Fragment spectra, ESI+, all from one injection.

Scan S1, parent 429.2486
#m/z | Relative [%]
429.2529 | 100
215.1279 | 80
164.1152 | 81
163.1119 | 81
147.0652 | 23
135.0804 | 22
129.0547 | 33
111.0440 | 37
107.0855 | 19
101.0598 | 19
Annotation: Possibly a dimer of the ion at 215.1279. By mass alone: 163.1119 C11H15O+, 135.0804 C9H11O+, 129.0547 C6H9O3+, 111.0440 C6H7O2+, 107.0855 C8H11+, 101.0598 C5H9O2+. No confident formula. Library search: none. Observed at 10.4 min.

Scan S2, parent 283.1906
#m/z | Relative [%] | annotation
265.2165 | 100 | 
251.1644 | 38 | C15H23O3+ (CH4O lost)
195.1022 | 32 | C11H15O3+ (C5H12O lost)
147.1170 | 28 | C11H15+ (C5H12O4 lost)
121.1012 | 43 | C9H13+ (C7H14O4 lost)
109.1013 | 37 | C8H13+ (C8H14O4 lost)
107.0856 | 26 | C8H11+ (C8H16O4 lost)
95.0857 | 46 | C7H11+ (C9H16O4 lost)
83.0858 | 26 | C6H11+
81.0701 | 44 | C6H9+
Annotation: Composition C16H27O4+; not identified further. Observed at 10.4 min.

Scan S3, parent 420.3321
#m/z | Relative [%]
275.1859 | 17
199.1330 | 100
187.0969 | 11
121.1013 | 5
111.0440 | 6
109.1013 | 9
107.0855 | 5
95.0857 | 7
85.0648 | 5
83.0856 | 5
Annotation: Formula candidates: C22H46NO6+ 0.78. Top candidate: [M+NH4]+ of C22H42O6. If C22H46NO6+: main product ions: 275.1859 C14H27O5+, 199.1330 C11H19O3+, 187.0969 C9H15O4+, 121.1013 C9H13+, 111.0440 C6H7O2+, 109.1013 C8H13+, 107.0855 C8H11+, 95.0857 C7H11+, 85.0648 C5H9O+, 83.0856 C6H11+. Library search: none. Observed at 10.4 min.

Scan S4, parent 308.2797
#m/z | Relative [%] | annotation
291.2531 | 5 | C16H35O4+ (NH3 lost)
151.0966 | 100 | C6H15O4+ (C10H23N lost)
133.0860 | 15 | 
107.0703 | 5 | C4H11O3+
89.0598 | 72 | 
85.1013 | 14 | C6H13+
Annotation: Tentatively 2-[2-(2-decoxyethoxy)ethoxy]ethanol, CCCCCCCCCCOCCOCCOCCO or a related isomer (C16H34O4, [M+NH4]+). Class: Organooxygen compounds. Observed at 10.4 min.
Candidates for C16H34O4 [M+NH4]+, with the chance of each: 2-[2-(2-decoxyethoxy)ethoxy]ethanol, CCCCCCCCCCOCCOCCOCCO (56%); 2-[2-[2-(8-methylnonoxy)ethoxy]ethoxy]ethanol, CC(C)CCCCCCCOCCOCCOCCO (11%); not listed (33%)

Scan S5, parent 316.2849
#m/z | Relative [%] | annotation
316.2841 | 17 | C18H38NO3+ (precursor)
298.2744 | 4 | 
267.1958 | 2 | 
255.2321 | 21 | C16H31O2+ (C2H7NO lost)
249.1847 | 2 | 
109.1017 | 1 | 
106.0864 | 100 | C4H12NO2+
95.0857 | 3 | 
88.0758 | 48 | C4H10NO+
81.0701 | 2 | 
Annotation: Tentatively N,N-bis(2-hydroxyethyl)tetradecanamide, CCCCCCCCCCCCCC(=O)N(CCO)CCO or a related isomer (C18H37NO3, [M+H]+). Class: Fatty Acyls. Observed at 10.4 min.
Candidates for C18H37NO3 [M+H]+, with the chance of each: N,N-bis(2-hydroxyethyl)tetradecanamide, CCCCCCCCCCCCCC(=O)N(CCO)CCO (55%); not listed (45%)

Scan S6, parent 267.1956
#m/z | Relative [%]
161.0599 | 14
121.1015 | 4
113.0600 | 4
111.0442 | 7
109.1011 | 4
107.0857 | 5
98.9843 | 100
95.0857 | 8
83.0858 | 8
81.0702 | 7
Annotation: Composition C16H27O3+; not identified further. Much of the strong signal is not assigned to this ion. Observed at 10.5 min.

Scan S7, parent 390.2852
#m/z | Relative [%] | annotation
278.0872 | 15 | 
277.0836 | 11 | 
169.1225 | 10 | C10H17O2+
156.1021 | 29 | C8H14NO2+
143.1068 | 37 | C8H15O2+
111.0805 | 12 | C7H11O+
109.1012 | 9 | C8H13+
104.0788 | 34 | 
103.0755 | 100 | C5H11O2+
83.0858 | 12 | C6H11+
Annotation: Composition C20H40NO6+; not identified further. This scan alone may not settle the call. Observed at 10.5 min.

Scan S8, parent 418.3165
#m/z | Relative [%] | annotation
283.1911 | 100 | 
187.0968 | 29 | C9H15O4+
171.1384 | 36 | C10H19O2+
153.1276 | 39 | C10H17O+
135.1170 | 43 | C10H15+
109.1013 | 35 | C8H13+
107.0857 | 32 | C8H11+
95.0854 | 39 | C7H11+
85.0649 | 35 | C5H9O+
83.0857 | 29 | C6H11+
Annotation: Tentative composition C22H44NO6+. Observed at 10.5 min.

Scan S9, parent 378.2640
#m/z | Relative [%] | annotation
318.2435 | 5 | C20H32NO2+ (C2H4O2 lost)
196.0969 | 72 | C10H14NO3+ (C12H22O lost)
179.0704 | 48 | C10H11O3+ (C12H25NO lost)
156.1021 | 3 | 
147.0442 | 6 | C9H7O2+
137.0598 | 16 | C8H9O2+
136.0758 | 100 | C8H10NO+
119.0492 | 7 | C8H7O+
101.0599 | 4 | 
95.0856 | 3 | 
Annotation: Likely CCCCCCCCCCCC(=O)NC(Cc1ccc(O)cc1)C(=O)OC or a close isomer (C22H35NO4, [M+H]+). Observed at 10.5 min.
Candidates for C22H35NO4 [M+H]+, with the chance of each: CCCCCCCCCCCC(=O)NC(Cc1ccc(O)cc1)C(=O)OC (82%); not listed (18%)

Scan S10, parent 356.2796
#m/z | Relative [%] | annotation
321.2428 | 24 | C20H33O3+ (H2O + NH3 lost)
320.2563 | 33 | 
239.1645 | 16 | C14H23O3+ (C6H15NO lost)
233.1902 | 19 | 
227.1276 | 11 | C12H19O4+ (C8H19N lost)
221.1539 | 100 | 
203.1433 | 17 | 
129.0911 | 31 | C7H13O2+
123.0805 | 30 | C8H11O+
83.0857 | 47 | C6H11+
Annotation: Composition C20H38NO4+; not identified further. This scan alone may not settle the call. Observed at 10.5 min.

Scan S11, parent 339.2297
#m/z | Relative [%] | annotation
239.1643 | 25 | 
227.1045 | 59 | C8H20O5P+ (C8H16 lost)
221.1539 | 100 | C14H21O2+ (C2H15O3P lost)
203.1433 | 23 | C14H19O+ (C2H17O4P lost)
145.1225 | 14 | C8H17O2+ (C8H19O3P lost)
121.1013 | 14 | C9H13+
113.0597 | 30 | C6H9O2+
95.0493 | 29 | C6H7O+
89.0598 | 38 | C4H9O2+
83.0857 | 39 | C6H11+
Annotation: Tentative composition C16H36O5P+. This scan alone may not settle the call. Observed at 10.5 min.

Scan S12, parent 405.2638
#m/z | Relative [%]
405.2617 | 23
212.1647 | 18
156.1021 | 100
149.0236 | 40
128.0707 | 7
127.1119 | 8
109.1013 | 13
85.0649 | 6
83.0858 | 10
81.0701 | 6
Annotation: Tentative composition C24H37O5+. This scan alone may not settle the call. Much of the strong signal is not assigned to this ion. Observed at 10.5 min.

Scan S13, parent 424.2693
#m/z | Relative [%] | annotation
389.2311 | 11 | C23H33O5+ (H2O + NH3 lost)
357.2061 | 6 | C22H29O4+ (CH9NO2 lost)
301.1436 | 5 | 
265.1436 | 22 | C15H21O4+ (C8H17NO2 lost)
233.1178 | 19 | C14H17O3+ (C9H21NO3 lost)
217.1072 | 6 | C10H17O5+
159.1170 | 100 | C12H15+
149.0238 | 6 | C8H5O3+
131.0856 | 8 | C10H11+
109.1013 | 5 | C8H13+
Annotation: Tentative composition C23H38NO6+. Observed at 10.5 min.

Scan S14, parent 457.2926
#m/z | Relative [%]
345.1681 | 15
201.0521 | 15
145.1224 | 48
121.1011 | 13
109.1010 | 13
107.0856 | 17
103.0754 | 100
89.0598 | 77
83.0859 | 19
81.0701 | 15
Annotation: By mass alone: 145.1224 C8H17O2+, 121.1011 C9H13+, 109.1010 C8H13+, 107.0856 C8H11+, 103.0754 C5H11O2+, 89.0598 C4H9O2+, 83.0859 C6H11+, 81.0701 C6H9+. Commonly read as 89.0598 (polyethylene glycol unit), though other structures fit. Formula candidates: C21H46O8P+ 0.11. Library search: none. Observed at 10.6 min.

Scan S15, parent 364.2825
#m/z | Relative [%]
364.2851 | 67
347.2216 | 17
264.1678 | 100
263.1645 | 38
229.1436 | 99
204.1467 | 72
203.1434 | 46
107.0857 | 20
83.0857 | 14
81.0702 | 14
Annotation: By mass alone: 107.0857 C8H11+, 83.0857 C6H11+, 81.0702 C6H9+. No confident formula. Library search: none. Observed at 10.6 min.

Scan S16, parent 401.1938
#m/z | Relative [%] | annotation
401.1907 | 21 | C21H30NaO6+ (precursor)
283.1911 | 100 | C16H27O4+ (C5H3NaO2 lost)
147.0650 | 27 | C6H11O4+
137.1329 | 23 | C10H17+
129.0547 | 71 | C6H9O3+
111.0441 | 65 | C6H7O2+
101.0599 | 35 | C5H9O2+
95.0856 | 37 | C7H11+
83.0859 | 17 | C6H11+
81.0701 | 43 | C6H9+
Annotation: C21H30NaO6+; most likely C21H30O6 as [M+Na]+. No structure assigned. Observed at 10.6 min.

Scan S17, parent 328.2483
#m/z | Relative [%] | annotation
228.1932 | 4 | 
228.1597 | 26 | C12H22NO3+ (C6H12O lost)
184.1333 | 23 | C10H18NO2+ (C8H16O2 lost)
172.0970 | 50 | C8H14NO3+ (C10H20O lost)
128.1070 | 21 | C7H14NO+
128.0706 | 100 | C6H10NO2+
109.1013 | 3 | 
95.0857 | 3 | 
84.0810 | 20 | C5H10N+
83.0858 | 3 | 
Annotation: C18H34NO4+; most likely C18H33NO4 as [M+H]+. No structure assigned. Observed at 10.6 min.

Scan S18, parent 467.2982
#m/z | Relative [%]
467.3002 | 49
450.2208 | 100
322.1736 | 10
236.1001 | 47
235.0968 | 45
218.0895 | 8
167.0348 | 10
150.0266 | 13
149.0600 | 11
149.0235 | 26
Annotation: Tentative composition C24H44NaO7+. This ion alone may not settle the call. Observed at 10.6 min.

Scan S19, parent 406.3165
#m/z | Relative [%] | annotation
289.2012 | 11 | C15H29O5+ (C6H15NO lost)
251.0069 | 2 | 
213.1486 | 100 | C12H21O3+ (C9H23NO3 lost)
199.1329 | 21 | C11H19O3+
185.1537 | 2 | 
133.1012 | 2 | 
131.1067 | 4 | 
103.0754 | 3 | 
95.0856 | 3 | 
81.0701 | 3 | 
Annotation: C21H44NO6+; most likely C21H40O6 as [M+NH4]+. No structure assigned. Observed at 10.6 min.

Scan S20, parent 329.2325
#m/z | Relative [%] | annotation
201.1668 | 33 | 
185.1730 | 43 | 
184.1695 | 36 | 
161.0812 | 77 | C7H13O4+ (C11H20O lost)
143.0705 | 72 | C7H11O3+ (C11H22O2 lost)
129.0547 | 59 | C6H9O3+
115.0755 | 63 | C6H11O2+
111.0442 | 100 | C6H7O2+
95.0856 | 62 | C7H11+
81.0701 | 53 | C6H9+
Annotation: C18H33O5+; most likely C18H32O5 as [M+H]+. No structure assigned. Observed at 10.7 min.

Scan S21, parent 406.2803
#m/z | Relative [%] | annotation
217.1071 | 7 | C10H17O5+ (C10H23NO2 lost)
213.1486 | 7 | C12H21O3+ (C8H19NO4 lost)
199.1328 | 5 | C11H19O3+
187.0965 | 41 | C9H15O4+
185.1537 | 100 | C11H21O2+
155.0703 | 10 | C8H11O3+
143.0704 | 4 | 
115.0755 | 4 | 
111.0441 | 7 | C6H7O2+
95.0855 | 5 | C7H11+
Annotation: Tentative composition C20H40NO7+. Observed at 10.7 min.

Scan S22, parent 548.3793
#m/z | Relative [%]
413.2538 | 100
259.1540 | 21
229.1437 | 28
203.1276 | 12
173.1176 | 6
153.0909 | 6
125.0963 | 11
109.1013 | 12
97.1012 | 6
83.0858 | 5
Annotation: C28H54NO9+; most likely C28H50O9 as [M+NH4]+. No structure assigned. Much of the strong signal is not assigned to this ion. Observed at 10.7 min.

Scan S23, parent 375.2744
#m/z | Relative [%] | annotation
275.1866 | 7 | C14H27O5+ (C6H12O lost)
257.1750 | 8 | C14H25O4+ (C6H14O2 lost)
175.0966 | 8 | C8H15O4+
157.0861 | 61 | C8H13O3+
99.0804 | 5 | C6H11O+
97.0649 | 100 | C6H9O+
87.0443 | 14 | C4H7O2+
85.0650 | 7 | C5H9O+
83.0857 | 16 | C6H11+
81.0701 | 9 | C6H9+
Annotation: Tentative composition C20H39O6+. Observed at 10.7 min.
Candidates for C20H38O6 [M+H]+, with the chance of each: bis(5-hydroxyhexyl) octanedioate, CC(O)CCCCOC(=O)CCCCCCC(=O)OCCCCC(C)O (13%); bis(5-hydroxy-3-methylpentyl) octanedioate, CC(CCO)CCOC(=O)CCCCCCC(=O)OCCC(C)CCO (5%); bis(6-hydroxyhexyl) octanedioate, O=C(CCCCCCC(=O)OCCCCCCO)OCCCCCCO (4%); bis(5-hydroxy-2-methylpentyl) octanedioate, CC(CCCO)COC(=O)CCCCCCC(=O)OCC(C)CCCO (4%); not listed (74%)

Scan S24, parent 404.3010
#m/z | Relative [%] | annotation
287.1859 | 100 | C15H27O5+ (C6H15NO lost)
255.1593 | 100 | 
143.1068 | 53 | C8H15O2+
143.0705 | 25 | C7H11O3+
125.0962 | 61 | C8H13O+
113.0597 | 46 | C6H9O2+
111.0441 | 26 | C6H7O2+
109.1013 | 27 | C8H13+
97.1013 | 25 | C7H13+
85.0650 | 26 | C5H9O+
Annotation: Tentative composition C21H42NO6+. This scan alone may not settle the call. Observed at 10.7 min.

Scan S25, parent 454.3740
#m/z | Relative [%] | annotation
437.3472 | 17 | C23H49O7+ (NH3 lost)
283.1752 | 25 | C12H27O7+ (C11H25N lost)
199.1326 | 18 | C11H19O3+
186.1483 | 23 | C10H20NO2+
154.1227 | 28 | C9H16NO+
133.0861 | 51 | C6H13O3+
109.1013 | 18 | C8H13+
89.0598 | 100 | C4H9O2+
85.1016 | 20 | C6H13+
83.0856 | 22 | C6H11+
Annotation: Tentative composition C23H52NO7+. Observed at 10.7 min.

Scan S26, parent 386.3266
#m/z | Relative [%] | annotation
337.2739 | 19 | C21H37O3+ (CH7NO lost)
237.1851 | 62 | 
219.1745 | 100 | 
201.1638 | 83 | C15H21+ (C7H23NO4 lost)
161.1326 | 36 | C12H17+
159.1169 | 10 | C12H15+
145.1013 | 12 | C11H13+
121.1012 | 8 | C9H13+
105.0699 | 8 | C8H9+
83.0857 | 19 | C6H11+
Annotation: C22H44NO4+; most likely C22H40O4 as [M+NH4]+. No structure assigned. This scan alone may not settle the call. Observed at 10.7 min.

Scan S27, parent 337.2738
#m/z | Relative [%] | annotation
237.1851 | 43 | C15H25O2+ (C6H12O lost)
219.1746 | 100 | C15H23O+ (C6H14O2 lost)
201.1639 | 99 | 
161.1327 | 52 | C12H17+ (C9H20O3 lost)
159.1170 | 17 | C12H15+ (C9H22O3 lost)
145.1014 | 20 | C11H13+ (C10H24O3 lost)
121.1013 | 16 | C9H13+
105.0700 | 15 | C8H9+
93.0700 | 18 | C7H9+
83.0858 | 55 | C6H11+
Annotation: C21H37O3+; most likely C21H36O3 as [M+H]+. No structure assigned. Observed at 10.8 min.

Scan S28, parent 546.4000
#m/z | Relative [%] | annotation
529.3741 | 20 | C29H53O8+ (NH3 lost)
403.2329 | 18 | C20H35O8+ (C9H21N lost)
291.2321 | 35 | C19H31O2+
247.2058 | 27 | C17H27O+
177.1125 | 16 | 
165.0912 | 25 | C10H13O2+
133.0860 | 69 | 
121.0649 | 39 | C8H9O+
89.0598 | 100 | 
85.1013 | 22 | C6H13+
Annotation: Tentatively CCCCCCCCCc1ccc(OCCOCCOCCOCCOCCOCCOCCO)cc1 or a related isomer (C29H52O8, [M+NH4]+). Class: Benzene and substituted derivatives. Observed at 10.8 min.
Candidates for C29H52O8 [M+NH4]+, with the chance of each: CCCCCCCCCc1ccc(OCCOCCOCCOCCOCCOCCOCCO)cc1 (22%); CCCCCCC(C)(C)c1ccc(OCCOCCOCCOCCOCCOCCOCCO)cc1 (18%); not listed (60%)

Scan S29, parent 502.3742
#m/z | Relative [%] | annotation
485.3477 | 26 | C27H49O7+ (NH3 lost)
359.2066 | 44 | C18H31O7+ (C9H21N lost)
291.2320 | 38 | 
247.2058 | 26 | C17H27O+
209.1174 | 15 | C12H17O3+
165.0912 | 42 | C10H13O2+
133.0860 | 65 | 
121.0649 | 53 | C8H9O+
89.0598 | 100 | 
85.1014 | 21 | C6H13+
Annotation: Tentatively CCCCCCCCCc1ccc(OCCOCCOCCOCCOCCOCCO)cc1 or a related isomer (C27H48O7, [M+NH4]+). Class: Benzene and substituted derivatives. Observed at 10.8 min.
Candidates for C27H48O7 [M+NH4]+, with the chance of each: CCCCCCC(C)(C)c1ccc(OCCOCCOCCOCCOCCOCCO)cc1 (21%); CCCCCCCCCc1ccc(OCCOCCOCCOCCOCCOCCO)cc1 (14%); not listed (65%)

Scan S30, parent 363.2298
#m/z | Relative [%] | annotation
277.2172 | 35 | C18H29O2+ (C2H7KO lost)
263.1650 | 55 | 
195.1222 | 35 | 
133.0859 | 47 | 
121.1013 | 34 | C9H13+
107.0857 | 40 | C8H11+
95.0857 | 52 | C7H11+
89.0598 | 100 | 
83.0859 | 58 | C6H11+
81.0702 | 43 | C6H9+
Annotation: Tentative composition C20H36KO3+. This ion alone may not settle the call. Observed at 10.8 min.

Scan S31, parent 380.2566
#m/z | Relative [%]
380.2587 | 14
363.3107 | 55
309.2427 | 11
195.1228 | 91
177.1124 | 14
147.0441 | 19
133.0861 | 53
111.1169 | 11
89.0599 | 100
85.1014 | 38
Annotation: By mass alone: 133.0861 C6H13O3+, 111.1169 C8H15+, 89.0599 C4H9O2+, 85.1014 C6H13+. Commonly read as 133.0861 (polyethylene glycol unit), 89.0599 (polyethylene glycol unit), though other structures fit. No confident formula. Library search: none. Observed at 10.8 min.

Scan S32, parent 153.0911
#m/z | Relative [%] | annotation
153.0912 | 100 | C9H13O2+ (precursor)
135.0805 | 40 | C9H11O+ (H2O lost)
117.0699 | 42 | C9H9+ (2 H2O lost)
112.0870 | 74 | 
111.0916 | 24 | 
111.0796 | 26 | C7H11O+ (C2H2O lost)
110.0714 | 27 | 
109.0649 | 54 | C7H9O+ (C2H4O lost)
107.0856 | 62 | C8H11+ (CH2O2 lost)
93.0700 | 42 | C7H9+ (C2H4O2 lost)
Annotation: Composition C9H13O2+; not identified further. Observed at 10.8 min.

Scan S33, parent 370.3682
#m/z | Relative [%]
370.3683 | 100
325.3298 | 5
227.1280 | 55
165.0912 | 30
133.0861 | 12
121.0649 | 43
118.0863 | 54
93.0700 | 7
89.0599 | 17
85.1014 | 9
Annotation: By mass alone: 133.0861 C6H13O3+, 121.0649 C8H9O+, 118.0863 C5H12NO2+, 93.0700 C7H9+, 89.0599 C4H9O2+, 85.1014 C6H13+. Commonly read as 133.0861 (polyethylene glycol unit), 89.0599 (polyethylene glycol unit), though other structures fit. No confident formula. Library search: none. Observed at 10.8 min.

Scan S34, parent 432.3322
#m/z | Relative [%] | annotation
243.1592 | 48 | C13H23O4+ (C10H23NO2 lost)
215.1278 | 32 | C11H19O4+
199.1327 | 43 | C11H19O3+
135.0806 | 24 | C9H11O+
131.0704 | 27 | C6H11O3+
119.0856 | 69 | C9H11+
109.1013 | 15 | C8H13+
107.0855 | 12 | C8H11+
95.0857 | 10 | C7H11+
85.0650 | 100 | C5H9O+
Annotation: Tentative composition C23H46NO6+. This scan alone may not settle the call. Observed at 10.9 min.

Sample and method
Source given for the study: environmental samples
Mass spectrometer: Q Exactive
Setting: coral reef
Material: reef water dissolved organic matter
Project: Moorea2021 Diel PearlJam Recharge
